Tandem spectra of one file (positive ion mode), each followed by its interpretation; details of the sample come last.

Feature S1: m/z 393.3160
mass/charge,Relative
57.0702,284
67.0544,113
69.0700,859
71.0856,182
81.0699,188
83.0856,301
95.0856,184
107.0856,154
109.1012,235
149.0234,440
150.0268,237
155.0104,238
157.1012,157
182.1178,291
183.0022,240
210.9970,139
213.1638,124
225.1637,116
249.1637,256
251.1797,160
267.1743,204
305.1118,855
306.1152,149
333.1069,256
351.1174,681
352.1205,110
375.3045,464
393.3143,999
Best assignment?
Losses from the precursor: H2O to 375.3045. Ion formula C28H41O+; adduct and structure open. This scan alone may not settle the call. Estimated probability 0.93. Retention 7.2 min.

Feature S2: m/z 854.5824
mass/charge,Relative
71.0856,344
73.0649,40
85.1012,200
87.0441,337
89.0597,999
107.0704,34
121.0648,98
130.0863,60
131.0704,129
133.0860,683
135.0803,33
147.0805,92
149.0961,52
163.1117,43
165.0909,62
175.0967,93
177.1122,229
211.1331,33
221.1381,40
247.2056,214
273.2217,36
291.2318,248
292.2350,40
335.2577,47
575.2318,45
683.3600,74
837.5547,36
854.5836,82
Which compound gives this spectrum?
Fragments: 291.2318 C19H31O2+, 177.1122 C8H17O4+, 133.0860 C6H13O3+, 89.0597 C4H9O2+, 87.0441 C4H7O2+, 71.0856 C5H11+. Tentatively CCCCCCCCCc1ccc(OCCOCCOCCOCCOCCOCCOCCOCCOCCOCCOCCOCCOCCOCCO)cc1 or a related isomer (C43H80O15, [M+NH4]+). Likely class: Phenol ethers. Estimated probability 0.52. Retention 7.0 min.
Chance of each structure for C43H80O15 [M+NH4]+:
- CCCCCCCCCc1ccc(OCCOCCOCCOCCOCCOCCOCCOCCOCCOCCOCCOCCOCCOCCO)cc1 0.33
- CCC(C)CCC(CC)c1ccc(OCCOCCOCCOCCOCCOCCOCCOCCOCCOCCOCCOCCOCCOCCO)cc1 0.06
- CCCCCCC(C)(C)c1ccc(OCCOCCOCCOCCOCCOCCOCCOCCOCCOCCOCCOCCOCCOCCO)cc1 0.04
- something else 0.57

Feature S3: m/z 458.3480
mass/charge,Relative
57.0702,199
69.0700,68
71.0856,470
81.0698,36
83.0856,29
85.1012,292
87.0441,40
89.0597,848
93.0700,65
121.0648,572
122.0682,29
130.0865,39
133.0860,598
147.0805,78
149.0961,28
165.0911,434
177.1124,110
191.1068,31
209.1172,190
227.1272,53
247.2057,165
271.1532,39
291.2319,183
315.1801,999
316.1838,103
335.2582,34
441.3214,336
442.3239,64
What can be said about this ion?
Losses from the precursor: NH3 to 441.3214. Fragment formulas: 315.1801 C16H27O6+, 165.0911 C10H13O2+, 121.0648 C8H9O+, 71.0856 C5H11+. Tentatively CCCCCCCCCc1ccc(OCCOCCOCCOCCOCCO)cc1 or a related isomer (C25H44O6, [M+NH4]+). Likely class: Benzene and substituted derivatives. Estimated probability 0.51. Retention 7.1 min.
Chance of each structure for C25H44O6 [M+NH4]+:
- CCCCCCC(C)(C)c1ccc(OCCOCCOCCOCCOCCO)cc1 0.28
- CCCCCCCCCc1ccc(OCCOCCOCCOCCOCCO)cc1 0.14
- something else 0.58

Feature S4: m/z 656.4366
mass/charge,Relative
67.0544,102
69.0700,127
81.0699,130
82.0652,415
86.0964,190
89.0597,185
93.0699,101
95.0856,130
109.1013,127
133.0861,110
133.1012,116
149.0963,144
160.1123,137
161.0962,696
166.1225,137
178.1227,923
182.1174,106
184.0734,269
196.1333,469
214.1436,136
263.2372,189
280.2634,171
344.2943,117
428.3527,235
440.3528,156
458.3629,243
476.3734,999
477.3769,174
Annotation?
Losses from the precursor: C6H12O6 to 476.3734. Ion formula probably C33H63NNaO10+. Another ion of the same compound would help confirm this. Estimated probability 0.82. Retention 7.1 min.

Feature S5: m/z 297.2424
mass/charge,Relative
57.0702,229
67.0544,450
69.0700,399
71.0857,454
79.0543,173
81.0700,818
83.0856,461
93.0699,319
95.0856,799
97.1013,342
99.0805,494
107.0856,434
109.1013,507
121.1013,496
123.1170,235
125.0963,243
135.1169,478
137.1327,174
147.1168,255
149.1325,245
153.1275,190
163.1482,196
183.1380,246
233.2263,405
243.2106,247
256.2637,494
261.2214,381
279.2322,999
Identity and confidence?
Losses from the precursor: H2O to 279.2322, 2 H2O to 261.2214, 3 H2O to 243.2106, CH2O2 + H2O to 233.2263. Peaks explained: 279.2322 C18H31O2+, 121.1013 C9H13+, 109.1013 C8H13+, 99.0805 C6H11O+, 95.0856 C7H11+, 81.0700 C6H9+. A weak lead: FA 18:1;O2, C18H34O4, [M+H-H2O]+. Estimated probability 0.53. Retention 7.2 min.

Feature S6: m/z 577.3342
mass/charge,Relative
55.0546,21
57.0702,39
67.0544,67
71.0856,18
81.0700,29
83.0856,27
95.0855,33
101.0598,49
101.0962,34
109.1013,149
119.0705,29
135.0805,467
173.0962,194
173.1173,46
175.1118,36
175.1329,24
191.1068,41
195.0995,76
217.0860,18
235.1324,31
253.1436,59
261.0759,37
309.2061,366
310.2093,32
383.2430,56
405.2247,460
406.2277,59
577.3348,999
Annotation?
Peaks explained: 405.2247 C21H34NaO6+, 309.2061 C18H29O4+, 173.0962 C12H13O+, 135.0805 C9H11O+. C30H50NaO9+; most likely C30H50O9 as [M+Na]+. No structure assigned. Estimated probability 0.81. Retention 7.1 min.

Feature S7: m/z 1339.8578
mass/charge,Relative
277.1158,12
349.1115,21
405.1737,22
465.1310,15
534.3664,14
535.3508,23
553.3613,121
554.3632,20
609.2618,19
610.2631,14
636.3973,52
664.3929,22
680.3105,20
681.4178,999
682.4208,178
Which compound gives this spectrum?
Ion formula probably C72H116N8NaO14+. Another ion of the same compound would help confirm this. Much of the strong signal is not assigned to this ion. Retention 7.1 min.

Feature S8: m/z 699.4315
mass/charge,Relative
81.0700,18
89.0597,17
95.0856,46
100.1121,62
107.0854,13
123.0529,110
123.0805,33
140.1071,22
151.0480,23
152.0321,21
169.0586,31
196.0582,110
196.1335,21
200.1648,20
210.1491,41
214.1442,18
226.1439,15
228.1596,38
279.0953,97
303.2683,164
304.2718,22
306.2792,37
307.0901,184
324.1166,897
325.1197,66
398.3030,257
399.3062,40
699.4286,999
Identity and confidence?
Low-mass fragments fit 100.1121 C6H14N+, 95.0856 C7H11+. Formula: undetermined. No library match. Retention 7.0 min.

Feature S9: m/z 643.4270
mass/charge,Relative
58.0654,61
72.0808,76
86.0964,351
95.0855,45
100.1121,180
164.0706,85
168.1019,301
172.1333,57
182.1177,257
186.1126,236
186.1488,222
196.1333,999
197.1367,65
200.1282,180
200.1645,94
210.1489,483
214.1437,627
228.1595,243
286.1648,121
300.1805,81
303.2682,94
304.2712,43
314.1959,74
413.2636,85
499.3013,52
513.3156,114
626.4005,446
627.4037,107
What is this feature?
Losses from the precursor: NH3 to 626.4005. Peaks explained: 214.1437 C11H20NO3+, 196.1333 C11H18NO2+. Tentatively CCC(C)C1C(=O)OC(C(C)C)C(=O)N(C)C(C(C)CC)C(=O)OC(C)C(=O)N(C)C(C(C)CC)C(=O)OC(C)C(=O)N1C or a related isomer (C32H55N3O9, [M+NH4]+). Likely class: Peptidomimetics. Estimated probability 0.52. Retention 7.1 min.

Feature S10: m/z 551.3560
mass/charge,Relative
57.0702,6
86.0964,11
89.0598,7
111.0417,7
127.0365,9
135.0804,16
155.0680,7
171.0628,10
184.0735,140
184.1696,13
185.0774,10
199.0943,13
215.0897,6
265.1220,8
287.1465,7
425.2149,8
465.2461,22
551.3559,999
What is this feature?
Low-mass fragments fit 135.0804 C9H11O+, 89.0598 C4H9O2+, 86.0964 C5H12N+. Formula: undetermined. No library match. Retention 7.1 min.

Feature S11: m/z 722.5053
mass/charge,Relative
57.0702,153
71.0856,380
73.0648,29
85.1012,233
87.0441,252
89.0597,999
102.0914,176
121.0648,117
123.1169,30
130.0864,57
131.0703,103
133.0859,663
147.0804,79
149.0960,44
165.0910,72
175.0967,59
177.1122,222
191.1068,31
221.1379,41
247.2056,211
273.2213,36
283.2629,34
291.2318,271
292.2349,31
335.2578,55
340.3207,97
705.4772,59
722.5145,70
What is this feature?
Fragments: 291.2318 C19H31O2+, 133.0859 C6H13O3+, 89.0597 C4H9O2+, 71.0856 C5H11+. Tentatively CCCCCCCCCc1ccc(OCCOCCOCCOCCOCCOCCOCCOCCOCCOCCOCCO)cc1 or a related isomer (C37H68O12, [M+NH4]+). Likely class: Phenol ethers. Estimated probability 0.52. Retention 7.0 min.
Chance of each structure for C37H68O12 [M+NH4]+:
- CCCCCCCCCc1ccc(OCCOCCOCCOCCOCCOCCOCCOCCOCCOCCOCCO)cc1 0.37
- CCCCCCC(C)(C)c1ccc(OCCOCCOCCOCCOCCOCCOCCOCCOCCOCCOCCO)cc1 0.11
- CCC(C)CCC(CC)c1ccc(OCCOCCOCCOCCOCCOCCOCCOCCOCCOCCOCCO)cc1 0.06
- something else 0.46

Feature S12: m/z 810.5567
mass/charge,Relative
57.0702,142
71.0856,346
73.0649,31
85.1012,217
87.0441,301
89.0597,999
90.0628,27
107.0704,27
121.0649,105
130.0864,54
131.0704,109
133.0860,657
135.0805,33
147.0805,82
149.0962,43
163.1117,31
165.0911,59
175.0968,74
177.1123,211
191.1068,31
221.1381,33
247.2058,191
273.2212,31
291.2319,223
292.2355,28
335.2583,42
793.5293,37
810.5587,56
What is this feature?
Tentatively CCCCCCCCCc1ccc(OCCOCCOCCOCCOCCOCCOCCOCCOCCOCCOCCOCCOCCO)cc1 or a related isomer (C41H76O14, [M+NH4]+). Estimated probability 0.52. Retention 7.0 min.
Chance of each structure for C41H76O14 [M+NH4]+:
- CCCCCCCCCc1ccc(OCCOCCOCCOCCOCCOCCOCCOCCOCCOCCOCCOCCOCCO)cc1 0.23
- CCCCCCC(C)(C)c1ccc(OCCOCCOCCOCCOCCOCCOCCOCCOCCOCCOCCOCCOCCO)cc1 0.05
- CCC(C)CCC(CC)c1ccc(OCCOCCOCCOCCOCCOCCOCCOCCOCCOCCOCCOCCOCCO)cc1 0.05
- CCCCCC(C)(CC)c1ccc(OCCOCCOCCOCCOCCOCCOCCOCCOCCOCCOCCOCCOCCO)cc1 0.03
- something else 0.64

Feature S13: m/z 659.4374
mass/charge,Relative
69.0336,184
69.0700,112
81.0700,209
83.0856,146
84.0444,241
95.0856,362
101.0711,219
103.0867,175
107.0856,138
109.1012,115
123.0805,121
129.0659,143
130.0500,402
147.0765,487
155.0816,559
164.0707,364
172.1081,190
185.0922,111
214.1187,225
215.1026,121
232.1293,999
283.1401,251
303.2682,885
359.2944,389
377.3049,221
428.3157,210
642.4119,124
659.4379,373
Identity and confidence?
Losses from the precursor: NH3 to 642.4119. Peaks explained: 303.2682 C21H35O+, 232.1293 C9H18N3O4+, 155.0816 C7H11N2O2+, 147.0765 C5H11N2O3+. Tentatively Fusaristatin A, C=C1NC(=O)C(C)C(CCC(C)C(=O)C=CC(C)=CCCC(C)CCCCCC)OC(=O)C(CCC(N)=O)NC(=O)C(C)CNC1=O or a related isomer (C36H58N4O7, [M+H]+). Estimated probability 0.69. Retention 7.2 min.
Chance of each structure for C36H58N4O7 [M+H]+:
- Fusaristatin A, C=C1NC(=O)C(C)C(CCC(C)C(=O)C=CC(C)=CCCC(C)CCCCCC)OC(=O)C(CCC(N)=O)NC(=O)C(C)CNC1=O 0.69
- something else 0.31

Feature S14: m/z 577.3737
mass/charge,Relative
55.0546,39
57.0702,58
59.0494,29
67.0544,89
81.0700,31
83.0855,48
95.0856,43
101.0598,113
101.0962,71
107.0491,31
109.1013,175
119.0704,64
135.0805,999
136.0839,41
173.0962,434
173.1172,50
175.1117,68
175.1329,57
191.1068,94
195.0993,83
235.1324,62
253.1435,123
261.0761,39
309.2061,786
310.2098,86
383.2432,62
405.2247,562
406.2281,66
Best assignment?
Assigned ions: 309.2061 C18H29O4+, 173.0962 C12H13O+, 135.0805 C9H11O+. C33H53O8+; most likely C33H52O8 as [M+H]+. No structure assigned. Estimated probability 0.79. Retention 7.1 min.
Chance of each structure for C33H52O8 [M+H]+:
- CCCCOCCOCC(O)COc1ccc(C(C)(C)c2ccc(OCC(O)COCCOCCCC)cc2)cc1 (in silico) 0.17
- something else 0.83

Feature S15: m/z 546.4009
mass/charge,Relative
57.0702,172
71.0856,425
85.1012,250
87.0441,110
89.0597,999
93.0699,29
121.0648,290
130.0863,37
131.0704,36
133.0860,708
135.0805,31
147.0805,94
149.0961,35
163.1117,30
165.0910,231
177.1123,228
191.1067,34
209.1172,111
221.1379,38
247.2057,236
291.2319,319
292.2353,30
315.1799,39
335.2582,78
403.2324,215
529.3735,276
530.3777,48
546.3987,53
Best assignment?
Losses from the precursor: NH3 to 529.3735. Fragments: 291.2319 C19H31O2+, 121.0648 C8H9O+, 71.0856 C5H11+. Tentatively CCCCCCCCCc1ccc(OCCOCCOCCOCCOCCOCCOCCO)cc1 or a related isomer (C29H52O8, [M+NH4]+). Likely class: Benzene and substituted derivatives. Estimated probability 0.52. Retention 7.1 min.
Chance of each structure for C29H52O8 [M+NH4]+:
- CCCCCCCCCc1ccc(OCCOCCOCCOCCOCCOCCOCCO)cc1 0.22
- CCCCCCC(C)(C)c1ccc(OCCOCCOCCOCCOCCOCCOCCO)cc1 0.18
- something else 0.60

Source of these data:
Species: Alternaria
Acquired on: Q Exactive
This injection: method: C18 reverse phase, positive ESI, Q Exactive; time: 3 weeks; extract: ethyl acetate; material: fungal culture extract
Study: Chemical and Genetic Fungal Diversity
